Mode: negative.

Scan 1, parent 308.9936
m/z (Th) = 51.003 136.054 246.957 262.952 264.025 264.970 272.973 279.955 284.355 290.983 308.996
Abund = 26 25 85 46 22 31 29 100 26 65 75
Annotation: Likely inorganic or metal-containing ion. It comes off at 4.9 min. Collision energy 30.

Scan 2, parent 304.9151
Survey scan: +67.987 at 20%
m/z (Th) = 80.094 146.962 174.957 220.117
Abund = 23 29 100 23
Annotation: Likely inorganic or metal-containing ion. It comes off at 4.9 min. Collision energy 30.

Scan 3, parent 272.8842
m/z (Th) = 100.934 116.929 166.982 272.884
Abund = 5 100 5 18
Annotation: Likely inorganic or metal-containing ion. It comes off at 4.9 min. Collision energy 30.

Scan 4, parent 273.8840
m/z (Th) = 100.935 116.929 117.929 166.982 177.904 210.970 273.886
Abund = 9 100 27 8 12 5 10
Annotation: Likely inorganic or metal-containing ion. The spectrum may be mixed. It comes off at 4.9 min. Collision energy 30.

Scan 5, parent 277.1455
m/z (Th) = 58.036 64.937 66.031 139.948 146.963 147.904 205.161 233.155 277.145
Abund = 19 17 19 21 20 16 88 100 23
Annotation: The ion is C16H21O4-. A better scan would help confirm this. The spectrum may be mixed. It comes off at 4.9 min. Collision energy 30.
Peaks: 205.161 C14H21O- (C2O3 lost) | 233.155 C15H21O2- (CO2 lost) | 277.145 C16H21O4- (precursor)

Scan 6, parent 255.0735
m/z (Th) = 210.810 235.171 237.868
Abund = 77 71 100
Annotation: Best ion formula, uncertain: C8H15O9-. Another ion of the same compound would help confirm this. It comes off at 4.9 min. Collision energy 30.

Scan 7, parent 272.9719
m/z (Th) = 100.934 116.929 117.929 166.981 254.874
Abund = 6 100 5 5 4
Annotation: Likely inorganic or metal-containing ion. The spectrum may be mixed. It comes off at 4.9 min. Collision energy 30.

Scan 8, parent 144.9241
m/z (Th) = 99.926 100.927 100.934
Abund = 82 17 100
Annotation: Likely inorganic or metal-containing ion. A better scan would help confirm this. It comes off at 4.9 min. Collision energy 30.

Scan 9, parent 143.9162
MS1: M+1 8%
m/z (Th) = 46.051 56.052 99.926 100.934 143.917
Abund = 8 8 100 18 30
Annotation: Likely inorganic or metal-containing ion. It comes off at 4.9 min. Collision energy 30.

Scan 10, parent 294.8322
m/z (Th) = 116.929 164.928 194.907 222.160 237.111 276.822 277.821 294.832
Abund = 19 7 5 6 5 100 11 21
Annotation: Likely inorganic or metal-containing ion. It comes off at 4.9 min. Collision energy 30.

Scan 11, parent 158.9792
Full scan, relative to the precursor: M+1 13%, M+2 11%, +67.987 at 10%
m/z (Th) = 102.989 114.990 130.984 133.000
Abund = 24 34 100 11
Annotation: Reads as magnesium adduct ion (MgC3H3O6-). It comes off at 4.9 min. Collision energy 30.

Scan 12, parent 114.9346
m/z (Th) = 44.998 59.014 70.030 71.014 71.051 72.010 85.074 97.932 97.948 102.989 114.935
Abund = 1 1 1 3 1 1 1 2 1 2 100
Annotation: Formula: undetermined. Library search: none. It comes off at 5.0 min. Collision energy 30.

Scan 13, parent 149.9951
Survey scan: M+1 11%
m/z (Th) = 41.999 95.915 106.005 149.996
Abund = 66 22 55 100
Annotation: Best ion formula, uncertain: C5N3O3-. It comes off at 5.0 min. Collision energy 30.

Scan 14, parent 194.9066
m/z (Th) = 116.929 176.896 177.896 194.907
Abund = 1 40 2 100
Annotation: Likely inorganic or metal-containing ion. It comes off at 5.0 min. Collision energy 30.

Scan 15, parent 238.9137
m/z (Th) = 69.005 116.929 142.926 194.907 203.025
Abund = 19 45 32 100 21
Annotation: Likely inorganic or metal-containing ion. A better scan would help confirm this. It comes off at 5.0 min. Collision energy 30.

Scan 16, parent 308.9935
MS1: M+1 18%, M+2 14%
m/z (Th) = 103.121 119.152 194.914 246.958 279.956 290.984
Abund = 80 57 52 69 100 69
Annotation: Likely inorganic or metal-containing ion. It comes off at 5.0 min. Collision energy 30.

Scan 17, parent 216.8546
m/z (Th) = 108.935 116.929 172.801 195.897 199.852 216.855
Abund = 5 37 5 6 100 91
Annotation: Likely inorganic or metal-containing ion. It comes off at 5.0 min. Collision energy 30.

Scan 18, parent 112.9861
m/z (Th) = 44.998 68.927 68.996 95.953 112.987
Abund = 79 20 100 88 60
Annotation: Tentatively Trifluoroacetic acid, O=C(O)C(F)(F)F (C2HF3O2, [M-H]-). The spectrum may be mixed. It comes off at 5.0 min. Collision energy 30.

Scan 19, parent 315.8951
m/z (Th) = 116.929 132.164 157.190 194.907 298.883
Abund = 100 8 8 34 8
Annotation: Likely inorganic or metal-containing ion. A better scan would help confirm this. It comes off at 5.0 min. Collision energy 30.

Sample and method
Acquired on: Thermo Orbitrap Exploris 120
Group: psychrophile
Strain: isolate A40
Method: negative ion mode
Treatment: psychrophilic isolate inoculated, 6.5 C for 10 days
Material: sterilized milk culture
Sample: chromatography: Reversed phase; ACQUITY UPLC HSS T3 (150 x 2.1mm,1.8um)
Dataset: Community structure and metabolite profiles of psychrophiles and thermophiles in bovine raw milk from arid inland areas
